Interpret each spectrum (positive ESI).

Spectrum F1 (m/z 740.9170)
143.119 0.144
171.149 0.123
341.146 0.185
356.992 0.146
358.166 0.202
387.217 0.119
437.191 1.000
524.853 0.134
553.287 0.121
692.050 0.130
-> By mass alone: 143.119 C7H15N2O+. Formula: undetermined. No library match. Retention 6.3 min.

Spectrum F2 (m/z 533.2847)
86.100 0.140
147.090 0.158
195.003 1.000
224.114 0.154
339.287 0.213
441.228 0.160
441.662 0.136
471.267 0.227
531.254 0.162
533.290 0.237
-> Ion formula probably C24H47NaO9P+. Retention 7.1 min.

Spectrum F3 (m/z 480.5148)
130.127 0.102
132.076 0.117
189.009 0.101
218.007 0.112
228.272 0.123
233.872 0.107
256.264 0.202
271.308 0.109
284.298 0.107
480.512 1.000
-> Ion formula probably C32H66NO+. Retention 9.4 min.

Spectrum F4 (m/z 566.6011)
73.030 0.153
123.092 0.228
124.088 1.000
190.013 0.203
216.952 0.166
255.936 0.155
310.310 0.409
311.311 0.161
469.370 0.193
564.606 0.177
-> By mass alone: 123.092 C7H11N2+. Formula: undetermined. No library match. Retention 11.7 min.

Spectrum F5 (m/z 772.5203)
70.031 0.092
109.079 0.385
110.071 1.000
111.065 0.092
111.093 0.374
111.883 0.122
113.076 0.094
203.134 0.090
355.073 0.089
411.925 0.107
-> By mass alone: 111.065 C4H7N4+, 110.071 C5H8N3+. Commonly read as 110.071 (histidine immonium), though other structures fit. Formula: undetermined. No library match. Retention 12.6 min.

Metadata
Source: Homo sapiens
Instrument: maXis
Method: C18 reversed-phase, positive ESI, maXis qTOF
Material: sputum
Data set: Cross Sectional CF Sputum Samples
